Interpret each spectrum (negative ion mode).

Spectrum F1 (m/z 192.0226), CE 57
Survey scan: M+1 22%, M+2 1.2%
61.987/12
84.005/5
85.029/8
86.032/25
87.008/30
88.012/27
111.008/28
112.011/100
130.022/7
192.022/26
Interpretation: Ion formula C6H7O7-; adduct and structure open. What was isolated is the M+1 isotope of that ion. RT 202 s.

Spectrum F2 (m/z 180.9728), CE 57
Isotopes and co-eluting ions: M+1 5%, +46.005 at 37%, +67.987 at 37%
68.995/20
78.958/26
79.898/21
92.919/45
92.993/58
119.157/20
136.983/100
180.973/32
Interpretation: [M-H+HCOONa]- of C2HF3O2, probably Trifluoroacetic acid, O=C(O)C(F)(F)F. Likely class: Carboxylic acids and derivatives. Another ion of the same compound would help confirm this. (p = 0.77). RT 202 s.
Fragment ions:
68.995 CF3- (C2HNaO4 lost)
136.983 C2HF3NaO2- (CO2 lost)
180.973 C3HF3NaO4- precursor

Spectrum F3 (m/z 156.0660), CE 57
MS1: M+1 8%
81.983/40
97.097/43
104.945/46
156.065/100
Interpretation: Tentative composition C7H10NO3-. Some main peaks are unassigned, so the spectrum may be mixed. RT 202 s.

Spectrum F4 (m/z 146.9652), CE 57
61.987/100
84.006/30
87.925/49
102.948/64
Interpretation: Reads as inorganic or metal-containing ion. (p = 0.65) The spectrum may be mixed. RT 203 s.

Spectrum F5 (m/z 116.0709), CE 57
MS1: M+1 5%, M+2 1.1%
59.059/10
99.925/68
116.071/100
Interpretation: Ion formula C5H10NO2-; adduct and structure open. This scan alone may not settle the call. RT 203 s.

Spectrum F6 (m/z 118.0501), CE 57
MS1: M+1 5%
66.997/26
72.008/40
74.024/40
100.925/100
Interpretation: Ion formula C4H8NO3-; adduct and structure open. RT 203 s.

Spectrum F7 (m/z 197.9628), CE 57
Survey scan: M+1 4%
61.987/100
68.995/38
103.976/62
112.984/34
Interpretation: Reads as salt cluster ion (C2NO5F3Na-). (p = 0.97). RT 204 s.

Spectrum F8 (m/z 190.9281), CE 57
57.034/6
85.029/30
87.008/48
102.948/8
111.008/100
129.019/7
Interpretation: Reads as inorganic or metal-containing ion. This scan alone may not settle the call. (p = 0.78) The spectrum may be mixed. RT 204 s.

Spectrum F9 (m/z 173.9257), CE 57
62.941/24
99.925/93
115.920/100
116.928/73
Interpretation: Reads as metal adduct ion. (p = 0.86). RT 204 s.

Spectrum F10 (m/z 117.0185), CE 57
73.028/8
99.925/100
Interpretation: Ion formula C4H5O4-; adduct and structure open. The spectrum may be mixed. RT 204 s.

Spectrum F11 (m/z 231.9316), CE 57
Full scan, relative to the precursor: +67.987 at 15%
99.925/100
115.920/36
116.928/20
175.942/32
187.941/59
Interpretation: Reads as inorganic or metal-containing ion. (p = 0.80). RT 204 s.

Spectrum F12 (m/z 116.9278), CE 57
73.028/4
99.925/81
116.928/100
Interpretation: Reads as inorganic or metal-containing ion. (p = 0.65). RT 205 s.

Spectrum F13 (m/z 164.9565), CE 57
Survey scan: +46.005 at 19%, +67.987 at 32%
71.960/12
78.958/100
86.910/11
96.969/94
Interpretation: Reads as inorganic or metal-containing ion. (p = 0.65). RT 206 s.

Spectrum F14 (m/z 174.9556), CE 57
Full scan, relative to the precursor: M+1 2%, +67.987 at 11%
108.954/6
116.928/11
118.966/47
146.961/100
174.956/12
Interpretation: Reads as calcium adduct ion (CaC3H3O6-). (p = 0.89). RT 206 s.

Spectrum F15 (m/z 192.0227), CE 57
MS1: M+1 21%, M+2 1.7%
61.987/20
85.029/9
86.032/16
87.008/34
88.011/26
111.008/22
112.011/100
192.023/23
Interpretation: Ion formula C6H7O7-; adduct and structure open. What was isolated is the M+1 isotope of that ion. RT 207 s.

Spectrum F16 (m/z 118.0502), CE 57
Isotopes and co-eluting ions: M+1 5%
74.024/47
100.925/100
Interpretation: Ion formula C4H8NO3-; adduct and structure open. This scan alone may not settle the call. RT 207 s.

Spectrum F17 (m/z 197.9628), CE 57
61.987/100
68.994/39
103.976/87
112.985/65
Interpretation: Reads as salt cluster ion (C2NO5F3Na-). (p = 0.97). RT 208 s.

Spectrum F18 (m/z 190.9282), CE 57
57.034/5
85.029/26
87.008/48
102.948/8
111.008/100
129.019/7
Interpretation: Reads as inorganic or metal-containing ion. This scan alone may not settle the call. (p = 0.78) The spectrum may be mixed. RT 208 s.

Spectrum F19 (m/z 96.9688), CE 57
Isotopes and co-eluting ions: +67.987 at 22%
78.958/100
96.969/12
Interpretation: Tentative composition CH2ClO3-. This scan alone may not settle the call. (p = 0.79). RT 209 s.
Fragment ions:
78.958 CClO2- (H2O lost)
96.969 CH2ClO3- precursor

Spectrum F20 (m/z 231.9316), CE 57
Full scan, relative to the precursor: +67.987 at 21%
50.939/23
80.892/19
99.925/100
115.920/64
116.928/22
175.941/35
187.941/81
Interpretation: Reads as inorganic or metal-containing ion. (p = 0.80). RT 209 s.

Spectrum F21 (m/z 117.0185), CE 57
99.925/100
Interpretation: Ion formula C4H5O4-; adduct and structure open. The spectrum may be mixed. RT 209 s.

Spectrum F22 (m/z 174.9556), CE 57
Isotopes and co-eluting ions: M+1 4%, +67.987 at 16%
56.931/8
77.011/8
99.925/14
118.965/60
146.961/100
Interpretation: Reads as calcium adduct ion (CaC3H3O6-). (p = 0.89). RT 210 s.

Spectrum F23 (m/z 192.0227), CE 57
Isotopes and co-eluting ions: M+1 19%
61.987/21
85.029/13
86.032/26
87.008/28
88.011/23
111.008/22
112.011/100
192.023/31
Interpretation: Ion formula C6H7O7-; adduct and structure open. What was isolated is the M+1 isotope of that ion. RT 211 s.

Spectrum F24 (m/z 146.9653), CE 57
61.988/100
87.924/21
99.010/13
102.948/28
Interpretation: Reads as inorganic or metal-containing ion. This scan alone may not settle the call. (p = 0.77) The spectrum may be mixed. RT 212 s.

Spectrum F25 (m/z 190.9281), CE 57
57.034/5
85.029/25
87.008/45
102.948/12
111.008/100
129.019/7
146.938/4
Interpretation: Reads as inorganic or metal-containing ion. This scan alone may not settle the call. (p = 0.78) The spectrum may be mixed. RT 212 s.

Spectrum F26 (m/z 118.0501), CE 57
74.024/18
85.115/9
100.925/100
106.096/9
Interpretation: Tentative composition C4H8NO3-. The spectrum may be mixed. RT 212 s.

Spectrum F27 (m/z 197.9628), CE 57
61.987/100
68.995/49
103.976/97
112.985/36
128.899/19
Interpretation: Reads as salt cluster ion (C2NO5F3Na-). (p = 0.97). RT 213 s.

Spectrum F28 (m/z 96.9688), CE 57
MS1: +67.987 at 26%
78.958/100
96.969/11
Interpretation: Tentative composition CH2ClO3-. This scan alone may not settle the call. (p = 0.79). RT 213 s.
Fragment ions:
78.958 CClO2- (H2O lost)
96.969 CH2ClO3- precursor

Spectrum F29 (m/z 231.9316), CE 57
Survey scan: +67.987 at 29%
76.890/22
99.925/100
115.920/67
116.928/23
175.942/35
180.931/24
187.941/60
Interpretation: Reads as inorganic or metal-containing ion. (p = 0.80). RT 213 s.

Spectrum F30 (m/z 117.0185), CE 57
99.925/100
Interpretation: Ion formula C4H5O4-; adduct and structure open. The spectrum may be mixed. RT 214 s.

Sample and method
MS platform: Thermo Q Exactive HF hybrid Orbitrap
Treatment: Metoclopramidehydrochloride
Medium: Brain Heart Infusion
Dose: 20 µM
Run type: medium control
Material: bacterial growth medium
This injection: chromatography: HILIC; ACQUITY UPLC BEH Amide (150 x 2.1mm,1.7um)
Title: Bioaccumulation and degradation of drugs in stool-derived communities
